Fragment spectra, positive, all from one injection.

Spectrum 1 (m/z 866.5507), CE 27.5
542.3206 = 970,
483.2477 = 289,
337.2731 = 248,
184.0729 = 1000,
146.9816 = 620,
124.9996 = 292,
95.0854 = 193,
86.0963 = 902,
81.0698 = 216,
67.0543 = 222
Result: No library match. No formula scored well. Low-mass fragments fit 95.0854 C7H11+, 86.0963 C5H12N+, 81.0698 C6H9+, 67.0543 C5H7+.

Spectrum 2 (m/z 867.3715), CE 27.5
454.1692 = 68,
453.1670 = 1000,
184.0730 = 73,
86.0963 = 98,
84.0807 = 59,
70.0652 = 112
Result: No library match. No formula scored well. Low-mass fragments fit 86.0963 C5H12N+, 84.0807 C5H10N+, 70.0652 C4H8N+.

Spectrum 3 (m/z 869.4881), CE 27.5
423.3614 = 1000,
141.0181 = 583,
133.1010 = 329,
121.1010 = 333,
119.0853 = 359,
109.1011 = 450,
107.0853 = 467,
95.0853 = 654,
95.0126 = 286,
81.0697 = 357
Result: C45H73O16+; most likely C45H72O16 as [M+H]+. No structure assigned. Confidence 0.83.
Peak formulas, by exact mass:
  81.0697 C6H9+
  95.0126 C5H3O2+
  95.0853 C7H11+
  107.0853 C8H11+
  109.1011 C8H13+
  119.0853 C9H11+
  121.1010 C9H13+
  133.1010 C10H13+
  141.0181 C6H5O4+
  423.3614 C30H47O+

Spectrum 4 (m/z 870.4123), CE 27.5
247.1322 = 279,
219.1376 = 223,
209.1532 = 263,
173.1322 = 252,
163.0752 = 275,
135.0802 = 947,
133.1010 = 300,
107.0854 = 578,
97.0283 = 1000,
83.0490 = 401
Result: Tentative composition C42H64NO18+. Confidence 0.64.
Peak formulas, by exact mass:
  83.0490 C5H7O+
  97.0283 C5H5O2+
  107.0854 C8H11+
  133.1010 C10H13+
  135.0802 C9H11O+
  163.0752 C10H11O2+
  173.1322 C13H17+
  209.1532 C13H21O2+
  219.1376 C14H19O2+
  247.1322 C15H19O3+

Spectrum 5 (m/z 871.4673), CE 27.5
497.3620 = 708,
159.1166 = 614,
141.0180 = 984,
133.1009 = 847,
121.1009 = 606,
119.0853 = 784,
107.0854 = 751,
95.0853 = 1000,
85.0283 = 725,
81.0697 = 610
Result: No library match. No formula scored well. Low-mass fragments fit 159.1166 C12H15+, 141.0180 C6H5O4+, 133.1009 C10H13+, 121.1009 C9H13+, 119.0853 C9H11+, 107.0854 C8H11+, 95.0853 C7H11+, 85.0283 C4H5O2+, 81.0697 C6H9+.

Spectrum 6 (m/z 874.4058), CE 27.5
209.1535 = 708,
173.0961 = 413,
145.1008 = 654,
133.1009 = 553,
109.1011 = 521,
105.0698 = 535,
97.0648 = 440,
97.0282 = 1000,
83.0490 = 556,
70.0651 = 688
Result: Tentative composition C41H64NO19+. Confidence 0.59.
Peak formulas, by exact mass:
  70.0651 C4H8N+
  83.0490 C5H7O+
  97.0282 C5H5O2+
  97.0648 C6H9O+
  105.0698 C8H9+
  109.1011 C8H13+
  133.1009 C10H13+
  145.1008 C11H13+
  173.0961 C12H13O+
  209.1535 C13H21O2+

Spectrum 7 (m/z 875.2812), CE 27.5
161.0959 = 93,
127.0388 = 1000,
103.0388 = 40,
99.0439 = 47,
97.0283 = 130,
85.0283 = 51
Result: Tentative composition C38H51O23+. Confidence 0.82.
Peak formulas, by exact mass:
  85.0283 C4H5O2+
  97.0283 C5H5O2+
  99.0439 C5H7O2+
  103.0388 C4H7O3+
  127.0388 C6H7O3+
  161.0959 C11H13O+

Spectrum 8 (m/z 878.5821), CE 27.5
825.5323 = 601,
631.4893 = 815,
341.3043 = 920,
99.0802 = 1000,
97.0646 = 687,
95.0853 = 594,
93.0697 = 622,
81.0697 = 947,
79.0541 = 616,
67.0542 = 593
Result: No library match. No formula scored well. Low-mass fragments fit 99.0802 C6H11O+, 97.0646 C6H9O+, 95.0853 C7H11+, 93.0697 C7H9+, 81.0697 C6H9+, 79.0541 C6H7+, 67.0542 C5H7+.

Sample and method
Source given for the study: Glycine max
MS platform: Q Exactive
Project: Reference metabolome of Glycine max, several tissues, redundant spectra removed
